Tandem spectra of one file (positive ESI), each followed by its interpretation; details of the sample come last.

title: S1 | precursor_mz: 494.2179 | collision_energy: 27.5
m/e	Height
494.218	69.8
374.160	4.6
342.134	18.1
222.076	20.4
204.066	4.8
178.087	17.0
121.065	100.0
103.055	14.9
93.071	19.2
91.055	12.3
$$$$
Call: Fragments: 222.076 C11H12NO4+, 121.065 C8H9O+. Best ion formula, uncertain: C28H32NO7+. (p = 0.51).

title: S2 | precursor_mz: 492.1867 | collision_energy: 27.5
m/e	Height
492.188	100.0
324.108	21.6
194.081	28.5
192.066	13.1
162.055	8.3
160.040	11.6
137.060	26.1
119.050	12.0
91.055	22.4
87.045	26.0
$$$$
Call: Fragment formulas: 194.081 C10H12NO3+, 137.060 C8H9O2+, 87.045 C4H7O2+. Best ion formula, uncertain: C24H30NO10+. (p = 0.76).

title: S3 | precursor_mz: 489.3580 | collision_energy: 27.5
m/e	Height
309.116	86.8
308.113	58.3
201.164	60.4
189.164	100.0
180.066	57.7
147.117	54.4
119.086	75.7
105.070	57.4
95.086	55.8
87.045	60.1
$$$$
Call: Main product ions: 201.164 C15H21+, 189.164 C14H21+, 119.086 C9H11+. C30H49O5+; most likely C30H48O5 as [M+H]+. No structure assigned. Likely class: Prenol lipids. (p = 0.89).

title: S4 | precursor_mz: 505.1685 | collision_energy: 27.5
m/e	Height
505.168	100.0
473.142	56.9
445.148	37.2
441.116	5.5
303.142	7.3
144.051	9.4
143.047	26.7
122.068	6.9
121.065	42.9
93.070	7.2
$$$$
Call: Precursor loses CH4O to 473.142, C2H4O2 to 445.148. Main product ions: 473.142 C22H26NaO10+, 445.148 C21H26NaO9+, 143.047 C8H8NaO+, 121.065 C8H9O+. C23H30NaO11+; most likely C23H30O11 as [M+Na]+. No structure assigned. (p = 0.84).

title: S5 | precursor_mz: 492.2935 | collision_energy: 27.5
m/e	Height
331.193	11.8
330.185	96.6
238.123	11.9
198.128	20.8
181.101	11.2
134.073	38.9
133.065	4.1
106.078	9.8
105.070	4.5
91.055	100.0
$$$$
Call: Small ions: 91.055 C7H7+. Often a marker: 91.055 (benzyl or tropylium); isomers are possible. Formula candidates: C31H42NO2S+ (score 0.15, explains 94%).

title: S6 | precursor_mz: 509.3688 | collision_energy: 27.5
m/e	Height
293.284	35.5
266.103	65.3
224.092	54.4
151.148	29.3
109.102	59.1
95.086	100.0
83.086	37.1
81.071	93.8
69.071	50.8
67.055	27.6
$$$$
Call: Fragment formulas: 151.148 C11H19+, 109.102 C8H13+, 95.086 C7H11+, 83.086 C6H11+, 81.071 C6H9+, 69.071 C5H9+. Best ion formula, uncertain: C26H53O9+. (p = 0.58).

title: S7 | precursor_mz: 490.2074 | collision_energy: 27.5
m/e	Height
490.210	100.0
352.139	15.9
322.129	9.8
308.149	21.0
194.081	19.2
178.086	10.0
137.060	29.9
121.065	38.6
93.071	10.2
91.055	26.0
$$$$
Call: Peaks explained: 194.081 C10H12NO3+, 137.060 C8H9O2+, 121.065 C8H9O+, 91.055 C7H7+. Best ion formula, uncertain: C25H32NO9+. (p = 0.82).

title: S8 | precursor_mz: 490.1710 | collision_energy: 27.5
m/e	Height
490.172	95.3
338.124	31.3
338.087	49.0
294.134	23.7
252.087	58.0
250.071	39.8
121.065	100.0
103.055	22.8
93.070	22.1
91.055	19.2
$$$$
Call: Peaks explained: 252.087 C12H14NO5+, 250.071 C12H12NO5+, 121.065 C8H9O+. Best ion formula, uncertain: C24H28NO10+. (p = 0.82).

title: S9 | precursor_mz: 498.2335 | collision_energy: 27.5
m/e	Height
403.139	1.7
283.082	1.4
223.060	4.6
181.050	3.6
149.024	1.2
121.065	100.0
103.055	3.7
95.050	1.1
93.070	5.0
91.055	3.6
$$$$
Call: Main product ions: 223.060 C11H11O5+, 121.065 C8H9O+, 93.070 C7H9+. C24H36NO10+; most likely C24H32O10 as [M+NH4]+. No structure assigned. (p = 0.71).

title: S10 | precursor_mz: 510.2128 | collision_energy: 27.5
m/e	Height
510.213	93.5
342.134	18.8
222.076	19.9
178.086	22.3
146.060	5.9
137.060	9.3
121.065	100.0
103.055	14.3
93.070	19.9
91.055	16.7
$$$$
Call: C28H32NO8+; most likely C28H31NO8 as [M+H]+. No structure assigned. (p = 0.83).

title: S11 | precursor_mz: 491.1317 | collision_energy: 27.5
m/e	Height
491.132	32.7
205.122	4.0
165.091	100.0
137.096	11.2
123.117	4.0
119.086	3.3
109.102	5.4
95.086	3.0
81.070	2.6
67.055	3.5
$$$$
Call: Formula candidates: C20H28O12P+ (score 0.59, explains 80%); C25H24NaO9+ (score 0.16, explains 80%); C25H22F3O7+ (score 0.14, explains 80%). The first would be C20H27O12P as [M+H]+. Under C20H28O12P+: main product ions: 165.091 C10H13O2+, 137.096 C9H13O+, 123.117 C9H15+, 109.102 C8H13+.

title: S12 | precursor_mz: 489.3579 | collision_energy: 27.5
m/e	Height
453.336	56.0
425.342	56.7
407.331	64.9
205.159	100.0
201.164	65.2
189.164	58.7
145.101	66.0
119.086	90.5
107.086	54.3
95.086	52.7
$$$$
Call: Precursor loses CH2O2 + H2O to 425.342. Peaks explained: 407.331 C29H43O+, 205.159 C14H21O+, 201.164 C15H21+, 189.164 C14H21+, 145.101 C11H13+, 119.086 C9H11+. C30H49O5+; most likely C30H48O5 as [M+H]+. No structure assigned. Likely class: Prenol lipids. (p = 0.96).
Candidates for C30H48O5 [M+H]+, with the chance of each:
11% euscaphic acid, CC1CCC2(C(=O)O)CCC3(C)C(=CCC4C5(C)CC(O)C(O)C(C)(C)C5CCC43C)C2C1(C)O
9% Asiatic Acid, CC1CCC2(C(=O)O)CCC3(C)C(=CCC4C5(C)CC(O)C(O)C(C)(CO)C5CCC43C)C2C1C
5% CC1CC(C(=O)O)C2CCC3(C)C(=CCC4C5(C)CC(O)C(O)C(C)(CO)C5CCC43C)C2C1C
3% CC1CCC2(C(=O)O)CCC3(C)C(=CCC4C5(C)CCC(O)(O)C(C)(CO)C5CCC43C)C2C1C
3% arjunic acid, CC1(C)CCC2(C(=O)O)CCC3(C)C(=CCC4C5(C)CC(O)C(O)C(C)(C)C5CCC43C)C2C1O
69% other

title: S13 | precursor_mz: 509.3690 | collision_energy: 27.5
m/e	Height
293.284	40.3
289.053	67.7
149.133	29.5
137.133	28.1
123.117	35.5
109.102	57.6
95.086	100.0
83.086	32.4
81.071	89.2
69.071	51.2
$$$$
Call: Best ion formula, uncertain: C26H53O9+. (p = 0.58).

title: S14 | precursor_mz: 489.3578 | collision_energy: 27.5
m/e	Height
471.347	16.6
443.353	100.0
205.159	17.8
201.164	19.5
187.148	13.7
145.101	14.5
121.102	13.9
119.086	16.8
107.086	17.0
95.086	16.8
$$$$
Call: Precursor loses H2O to 471.347, CH2O2 to 443.353. Fragment formulas: 443.353 C29H47O3+, 205.159 C14H21O+, 201.164 C15H21+, 119.086 C9H11+, 107.086 C8H11+, 95.086 C7H11+. Tentatively Asiatic Acid, CC1CCC2(C(=O)O)CCC3(C)C(=CCC4C5(C)CC(O)C(O)C(C)(CO)C5CCC43C)C2C1C or a related isomer (C30H48O5, [M+H]+). Likely class: Prenol lipids. (p = 0.58).
Candidates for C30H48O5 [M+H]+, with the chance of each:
27% Asiatic Acid, CC1CCC2(C(=O)O)CCC3(C)C(=CCC4C5(C)CC(O)C(O)C(C)(CO)C5CCC43C)C2C1C
22% bayogenin, CC1(C)CCC2(C(=O)O)CCC3(C)C(=CCC4C5(C)CC(O)C(O)C(C)(CO)C5CCC43C)C2C1
17% euscaphic acid, CC1CCC2(C(=O)O)CCC3(C)C(=CCC4C5(C)CC(O)C(O)C(C)(C)C5CCC43C)C2C1(C)O
4% CC1C(O)CC2(C(=O)O)CCC3(C)C(=CCC4C5(C)CC(O)C(O)C(C)(C)C5CCC43C)C2C1C
30% other

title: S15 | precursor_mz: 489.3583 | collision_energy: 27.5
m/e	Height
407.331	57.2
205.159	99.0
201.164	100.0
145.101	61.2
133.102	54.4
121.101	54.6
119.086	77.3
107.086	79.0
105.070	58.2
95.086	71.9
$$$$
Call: C30H49O5+; most likely C30H48O5 as [M+H]+. No structure assigned. Likely class: Prenol lipids. (p = 0.96).
Candidates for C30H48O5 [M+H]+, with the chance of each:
11% euscaphic acid, CC1CCC2(C(=O)O)CCC3(C)C(=CCC4C5(C)CC(O)C(O)C(C)(C)C5CCC43C)C2C1(C)O
9% Asiatic Acid, CC1CCC2(C(=O)O)CCC3(C)C(=CCC4C5(C)CC(O)C(O)C(C)(CO)C5CCC43C)C2C1C
5% CC1CC(C(=O)O)C2CCC3(C)C(=CCC4C5(C)CC(O)C(O)C(C)(CO)C5CCC43C)C2C1C
3% CC1CCC2(C(=O)O)CCC3(C)C(=CCC4C5(C)CCC(O)(O)C(C)(CO)C5CCC43C)C2C1C
3% arjunic acid, CC1(C)CCC2(C(=O)O)CCC3(C)C(=CCC4C5(C)CC(O)C(O)C(C)(C)C5CCC43C)C2C1O
69% other

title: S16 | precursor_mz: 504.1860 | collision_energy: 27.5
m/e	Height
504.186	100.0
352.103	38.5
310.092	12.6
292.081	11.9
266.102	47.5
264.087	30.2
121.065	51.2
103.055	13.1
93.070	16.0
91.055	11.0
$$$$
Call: Best ion formula, uncertain: C25H30NO10+. (p = 0.53).

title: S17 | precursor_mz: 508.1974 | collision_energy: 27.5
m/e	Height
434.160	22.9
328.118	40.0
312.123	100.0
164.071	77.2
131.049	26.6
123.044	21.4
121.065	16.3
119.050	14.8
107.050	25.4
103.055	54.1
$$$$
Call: Main product ions: 312.123 C18H18NO4+, 164.071 C9H10NO2+, 103.055 C8H7+. Best ion formula, uncertain: C28H30NO8+. (p = 0.58).

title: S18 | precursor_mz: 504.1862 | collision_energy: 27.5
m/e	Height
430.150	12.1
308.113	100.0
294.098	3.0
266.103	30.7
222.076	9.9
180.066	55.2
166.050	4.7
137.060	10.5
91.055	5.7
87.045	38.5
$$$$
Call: Formula candidates: C25H30NO10+ (score 0.77, explains 95%). Under C25H30NO10+: fragments: 308.113 C15H18NO6+, 180.066 C9H10NO3+, 87.045 C4H7O2+.

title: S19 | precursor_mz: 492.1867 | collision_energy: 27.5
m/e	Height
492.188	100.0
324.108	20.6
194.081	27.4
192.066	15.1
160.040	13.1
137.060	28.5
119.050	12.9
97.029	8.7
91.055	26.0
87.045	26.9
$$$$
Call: Fragments: 324.108 C15H18NO7+, 194.081 C10H12NO3+, 192.066 C10H10NO3+, 137.060 C8H9O2+, 91.055 C7H7+, 87.045 C4H7O2+. Best ion formula, uncertain: C24H30NO10+. (p = 0.76).

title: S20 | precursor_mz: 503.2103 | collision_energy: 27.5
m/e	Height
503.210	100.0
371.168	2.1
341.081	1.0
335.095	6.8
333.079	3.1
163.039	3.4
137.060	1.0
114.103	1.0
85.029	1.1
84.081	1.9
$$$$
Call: Precursor loses C5H8O4 to 371.168. Small ions: 137.060 C8H9O2+, 114.103 C5H12N3+, 85.029 C4H5O2+, 84.081 C5H10N+. Often a marker: 84.081 (lysine or pipecolate immonium); isomers are possible. Formula candidates: C19H31N6O10+ (score 0.23, explains 95%).

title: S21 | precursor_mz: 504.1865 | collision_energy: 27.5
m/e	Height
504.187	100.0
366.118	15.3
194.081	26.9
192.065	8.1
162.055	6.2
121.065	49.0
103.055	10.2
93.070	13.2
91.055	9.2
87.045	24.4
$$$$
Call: Assigned ions: 194.081 C10H12NO3+, 121.065 C8H9O+, 87.045 C4H7O2+. Best ion formula, uncertain: C25H30NO10+. (p = 0.80).

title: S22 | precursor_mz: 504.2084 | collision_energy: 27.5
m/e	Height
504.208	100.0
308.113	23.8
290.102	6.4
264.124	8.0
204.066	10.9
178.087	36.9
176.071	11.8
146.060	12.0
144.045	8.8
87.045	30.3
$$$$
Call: Formula candidates: C22H34NO12+ (score 0.86, explains 92%). Under C22H34NO12+: fragment formulas: 308.113 C15H18NO6+, 178.087 C10H12NO2+, 176.071 C10H10NO2+, 87.045 C4H7O2+.

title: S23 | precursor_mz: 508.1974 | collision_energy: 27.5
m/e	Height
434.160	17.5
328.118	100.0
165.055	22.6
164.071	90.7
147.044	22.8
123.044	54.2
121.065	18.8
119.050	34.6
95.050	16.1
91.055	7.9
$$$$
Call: Formula candidates: C28H30NO8+ (score 0.78, explains 99%). Under C28H30NO8+: fragments: 328.118 C18H18NO5+, 164.071 C9H10NO2+, 123.044 C7H7O2+.

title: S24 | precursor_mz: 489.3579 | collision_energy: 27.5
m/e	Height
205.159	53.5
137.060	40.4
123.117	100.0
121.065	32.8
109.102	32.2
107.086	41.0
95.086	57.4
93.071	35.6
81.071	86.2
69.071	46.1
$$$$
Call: Main product ions: 205.159 C14H21O+, 123.117 C9H15+, 95.086 C7H11+, 81.071 C6H9+. C30H49O5+; most likely C30H48O5 as [M+H]+. No structure assigned. (p = 0.77).

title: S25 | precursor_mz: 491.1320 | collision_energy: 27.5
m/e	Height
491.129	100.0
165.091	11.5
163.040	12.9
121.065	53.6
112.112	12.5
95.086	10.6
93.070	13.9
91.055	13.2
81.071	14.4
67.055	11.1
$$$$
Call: Small ions: 121.065 C8H9O+, 112.112 C7H14N+, 93.070 C7H9+, 91.055 C7H7+, 81.071 C6H9+. Often a marker: 91.055 (benzyl or tropylium); isomers are possible.

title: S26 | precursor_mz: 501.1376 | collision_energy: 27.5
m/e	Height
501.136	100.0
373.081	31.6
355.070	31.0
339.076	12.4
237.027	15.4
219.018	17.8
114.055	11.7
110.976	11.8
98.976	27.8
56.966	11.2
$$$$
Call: Small ions: 114.055 C5H8NO2+.

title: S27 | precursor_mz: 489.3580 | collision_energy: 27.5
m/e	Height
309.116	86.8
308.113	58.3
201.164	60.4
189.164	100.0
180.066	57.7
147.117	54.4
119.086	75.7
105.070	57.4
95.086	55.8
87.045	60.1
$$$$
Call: Fragments: 189.164 C14H21+, 119.086 C9H11+. C30H49O5+; most likely C30H48O5 as [M+H]+. No structure assigned. Likely class: Prenol lipids. (p = 0.89).

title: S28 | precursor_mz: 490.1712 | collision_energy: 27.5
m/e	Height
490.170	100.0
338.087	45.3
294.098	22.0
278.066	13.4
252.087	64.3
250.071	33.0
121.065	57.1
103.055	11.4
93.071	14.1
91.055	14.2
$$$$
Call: Peaks explained: 338.087 C15H16NO8+, 294.098 C14H16NO6+, 252.087 C12H14NO5+, 250.071 C12H12NO5+, 121.065 C8H9O+, 91.055 C7H7+. Best ion formula, uncertain: C24H28NO10+. (p = 0.82).

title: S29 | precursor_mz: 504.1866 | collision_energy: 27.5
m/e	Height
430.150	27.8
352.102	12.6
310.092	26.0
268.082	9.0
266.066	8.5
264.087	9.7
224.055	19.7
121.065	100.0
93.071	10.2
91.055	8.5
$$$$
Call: Fragment formulas: 430.150 C22H24NO8+, 310.092 C14H16NO7+, 121.065 C8H9O+. Best ion formula, uncertain: C25H30NO10+. (p = 0.70).

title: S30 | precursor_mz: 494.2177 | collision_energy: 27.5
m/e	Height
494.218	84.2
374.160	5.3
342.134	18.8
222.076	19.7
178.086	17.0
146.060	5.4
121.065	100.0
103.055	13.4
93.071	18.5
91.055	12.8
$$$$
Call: Main product ions: 342.134 C19H20NO5+, 222.076 C11H12NO4+, 121.065 C8H9O+. Best ion formula, uncertain: C28H32NO7+. (p = 0.51).

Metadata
Source given for the study: Osmanthus fragrans
Mass spectrometer: Q Exactive
Project: Reference metabolome of Osmanthus fragrans, several tissues, redundant spectra removed
